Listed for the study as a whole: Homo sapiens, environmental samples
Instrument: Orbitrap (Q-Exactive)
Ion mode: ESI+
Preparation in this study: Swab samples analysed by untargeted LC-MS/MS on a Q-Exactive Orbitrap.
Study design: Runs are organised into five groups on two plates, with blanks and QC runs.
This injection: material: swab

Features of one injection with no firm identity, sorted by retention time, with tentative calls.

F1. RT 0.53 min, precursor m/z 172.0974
strong (>30%): 100.1124 [C6H14N+ (C2O3 lost)] 128.1434 142.0861 [C7H12NO2+ (CH2O lost)] 154.0860 [C8H12NO2+ (H2O lost)] 172.0965 [precursor]
medium (5-30%): 81.0704 [C6H9+ (C2H5NO3 lost)] 83.0497 [C5H7O+ (C3H7NO2 lost)] 86.0969 [C5H12N+ (C3H2O3 lost)] 95.0495 [C6H7O+ (C2H7NO2 lost)] 97.0651 [C6H9O+ (C2H5NO2 lost)] 99.0444 [C5H7O2+ (C3H7NO lost)] 99.0808 [C6H11O+ (C2H3NO2 lost)] 109.0650 [C7H9O+ (CH5NO2 lost)] 111.0442 [C6H7O2+ (C2H7NO lost)] 111.0807 [C7H11O+ (CH3NO2 lost)] 112.0759 [C6H10NO+ (C2H4O2 lost)] 126.0913 [C7H12NO+ (CH2O2 lost)] 127.0755 [C7H11O2+ (CH3NO lost)] 128.0705 [C6H10NO2+ (C2H4O lost)] 128.1070 [C7H14NO+ (CO2 lost)] 130.9664 137.0596 [C8H9O2+ (H2O + NH3 lost)] 144.1017 [C7H14NO2+ (CO lost)] 146.9611 148.9769 149.9404 155.0703 [C8H11O3+ (NH3 lost)] 155.0896
Result: C8H14NO3+; most likely C8H13NO3 as [M+H]+. No structure assigned. Confidence 0.85.

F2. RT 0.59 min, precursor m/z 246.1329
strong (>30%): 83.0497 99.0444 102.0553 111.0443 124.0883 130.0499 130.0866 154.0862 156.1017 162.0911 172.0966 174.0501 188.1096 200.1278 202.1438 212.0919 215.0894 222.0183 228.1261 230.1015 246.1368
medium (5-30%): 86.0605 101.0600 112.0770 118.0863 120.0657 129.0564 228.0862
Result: Neutral losses: CO2 to 202.1438, CH2O2 to 200.1278. Fragments with one fitting formula: 130.0866 C6H12NO2+, 130.0499 C5H8NO3+, 120.0657 C4H10NO3+, 118.0863 C5H12NO2+, 111.0443 C6H7O2+, 102.0553 C4H8NO2+, 101.0600 C5H9O2+, 99.0444 C5H7O2+, 86.0605 C4H8NO+, 83.0497 C5H7O+.

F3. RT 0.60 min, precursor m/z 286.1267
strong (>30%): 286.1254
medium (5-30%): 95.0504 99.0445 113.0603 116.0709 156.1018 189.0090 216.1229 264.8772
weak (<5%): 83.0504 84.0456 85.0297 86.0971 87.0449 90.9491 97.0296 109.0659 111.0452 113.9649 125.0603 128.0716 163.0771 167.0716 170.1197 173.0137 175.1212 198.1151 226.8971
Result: Fragments with one fitting formula: 128.0716 C6H10NO2+, 116.0709 C5H10NO2+, 113.0603 C6H9O2+, 99.0445 C5H7O2+, 87.0449 C4H7O2+, 86.0971 C5H12N+.

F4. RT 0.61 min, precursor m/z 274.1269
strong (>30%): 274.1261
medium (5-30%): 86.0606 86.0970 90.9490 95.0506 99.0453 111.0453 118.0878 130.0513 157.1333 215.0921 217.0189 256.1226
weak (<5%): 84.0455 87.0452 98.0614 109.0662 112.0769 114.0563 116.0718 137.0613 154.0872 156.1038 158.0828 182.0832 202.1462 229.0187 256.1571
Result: Fragments with one fitting formula: 86.0970 C5H12N+, 86.0606 C4H8NO+.

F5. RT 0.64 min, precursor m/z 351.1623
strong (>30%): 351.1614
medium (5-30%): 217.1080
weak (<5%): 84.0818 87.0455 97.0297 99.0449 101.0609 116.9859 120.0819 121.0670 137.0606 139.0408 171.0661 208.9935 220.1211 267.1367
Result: Fragments with one fitting formula: 137.0606 C8H9O2+, 99.0449 C5H7O2+.

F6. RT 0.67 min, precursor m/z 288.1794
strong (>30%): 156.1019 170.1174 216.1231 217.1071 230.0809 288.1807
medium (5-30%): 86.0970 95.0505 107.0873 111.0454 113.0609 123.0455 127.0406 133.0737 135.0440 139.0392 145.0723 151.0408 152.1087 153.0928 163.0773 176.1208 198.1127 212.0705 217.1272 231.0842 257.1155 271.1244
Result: Fragments with one fitting formula: 86.0970 C5H12N+.

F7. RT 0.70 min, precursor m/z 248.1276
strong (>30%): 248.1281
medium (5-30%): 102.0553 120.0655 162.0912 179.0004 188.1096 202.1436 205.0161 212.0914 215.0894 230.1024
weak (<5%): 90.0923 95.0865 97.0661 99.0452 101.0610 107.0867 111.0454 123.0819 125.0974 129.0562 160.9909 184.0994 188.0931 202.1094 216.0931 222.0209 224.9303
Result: Tentative composition C14H18NO3+.

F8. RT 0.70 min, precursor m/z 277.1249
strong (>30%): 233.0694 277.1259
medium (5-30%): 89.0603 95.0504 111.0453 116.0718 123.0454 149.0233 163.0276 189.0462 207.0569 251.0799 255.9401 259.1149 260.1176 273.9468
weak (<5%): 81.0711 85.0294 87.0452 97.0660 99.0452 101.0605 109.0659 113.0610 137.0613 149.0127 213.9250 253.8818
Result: Probably not a sample metabolite as such: calcium adduct ion, CaC10H25N2O2S+. Confidence 0.53.

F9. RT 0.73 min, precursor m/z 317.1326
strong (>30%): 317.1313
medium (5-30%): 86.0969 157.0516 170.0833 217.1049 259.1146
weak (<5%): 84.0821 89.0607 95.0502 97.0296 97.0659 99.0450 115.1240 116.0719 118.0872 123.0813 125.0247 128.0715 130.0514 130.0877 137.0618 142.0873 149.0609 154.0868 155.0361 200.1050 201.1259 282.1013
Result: Fragments with one fitting formula: 154.0868 C8H12NO2+, 142.0873 C7H12NO2+, 128.0715 C6H10NO2+, 123.0813 C8H11O+, 118.0872 C5H12NO2+, 99.0450 C5H7O2+, 86.0969 C5H12N+.

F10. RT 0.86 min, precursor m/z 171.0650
strong (>30%): 89.0714 111.0443 [C6H7O2+ (C2H4O2 lost)] 125.0598 [C7H9O2+ (CH2O2 lost)] 130.9665 148.9770 153.0545 [C8H9O3+ (H2O lost)]
medium (5-30%): 79.0548 [C6H7+ (C2H4O4 lost)] 81.0704 [C6H9+ (C2H2O4 lost)] 83.0496 [C5H7O+ (C3H4O3 lost)] 83.0860 [C6H11+ (C2O4 lost)] 89.9403 93.0702 [C7H9+ (CH2O4 lost)] 95.0495 [C6H7O+ (C2H4O3 lost)] 97.0652 [C6H9O+ (C2H2O3 lost)] 107.0494 [C7H7O+ (CH2O2 + H2O lost)] 107.9508 109.0650 [C7H9O+ (CH2O3 lost)] 111.0807 125.9610 126.0914 127.0755 [C7H11O2+ (CO2 lost)] 135.0441 [C8H7O2+ (2 H2O lost)] 139.0390 [C7H7O3+ (CH4O lost)] 143.0703 [C7H11O3+ (CO lost)] 153.0909 154.0578 154.0878 171.0647 [precursor]
Result: C8H11O4+; most likely C8H10O4 as [M+H]+. No structure assigned. Confidence 0.77.

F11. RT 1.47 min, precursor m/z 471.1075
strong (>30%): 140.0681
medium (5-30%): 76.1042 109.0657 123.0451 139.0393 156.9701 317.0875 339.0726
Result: Fragments with one fitting formula: 139.0393 C7H7O3+, 123.0451 C7H7O2+, 109.0657 C7H9O+.

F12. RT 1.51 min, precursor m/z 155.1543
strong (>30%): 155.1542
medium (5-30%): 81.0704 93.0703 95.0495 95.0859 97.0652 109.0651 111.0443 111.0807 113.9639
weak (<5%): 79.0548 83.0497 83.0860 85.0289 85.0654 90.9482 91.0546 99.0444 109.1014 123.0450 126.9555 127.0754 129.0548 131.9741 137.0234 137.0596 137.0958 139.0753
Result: Fragments with one fitting formula: 109.1014 C8H13+, 95.0859 C7H11+, 83.0860 C6H11+, 81.0704 C6H9+.

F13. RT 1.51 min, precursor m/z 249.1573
strong (>30%): 249.1571 [precursor]
medium (5-30%): 99.0446 [C5H7O2+] 190.1224 [C12H16NO+ (H6NNaO lost)]
weak (<5%): 81.0708 [C6H9+] 83.0503 85.0658 [C5H9O+] 89.0610 93.0710 [C7H9+] 95.0867 97.0660 101.0601 [C5H9O2+] 107.0862 [C8H11+] 109.0658 [C7H9O+] 111.0818 113.0361 121.0662 123.0818 125.0974 137.0609 [C8H9O2+] 149.0972 [C10H13O+] 151.0769 167.0720 167.1086 173.0979 178.1231 [C11H16NO+ (CH6NNaO lost)] 191.0717 197.1193 213.0774
Result: C12H22N2NaO2+; most likely C12H22N2O2 as [M+Na]+. No structure assigned. This ion alone may not settle the call. Confidence 0.74.

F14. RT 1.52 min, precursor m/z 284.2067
strong (>30%): 89.0602 [C4H9O2+] 133.0859 239.1486 [C10H23O6+ (C2H7N lost)]
medium (5-30%): 151.0962 [C6H15O4+] 177.1121 240.1519
weak (<5%): 87.0445 90.0634 103.0392 134.0892 195.1229 [C8H19O5+ (C4H11NO lost)] 284.2034
Result: Tentatively 3,6,9,12,15-Pentaoxaheptadecan-1-ol, CCOCCOCCOCCOCCOCCO (C12H26O6, [M+NH4]+). Likely class: Organooxygen compounds. Confidence 0.55.
Structure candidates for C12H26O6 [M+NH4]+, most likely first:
3,6,9,12,15-Pentaoxaheptadecan-1-ol, CCOCCOCCOCCOCCOCCO: 0.55
something else: 0.45

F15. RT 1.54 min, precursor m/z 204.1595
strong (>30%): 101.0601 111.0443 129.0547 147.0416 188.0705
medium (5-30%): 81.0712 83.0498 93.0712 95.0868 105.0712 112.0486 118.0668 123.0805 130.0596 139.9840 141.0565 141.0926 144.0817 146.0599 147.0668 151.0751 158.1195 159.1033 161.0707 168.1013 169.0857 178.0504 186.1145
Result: Tentative composition C10H22NO3+. Much of the strong signal is not assigned to this ion.
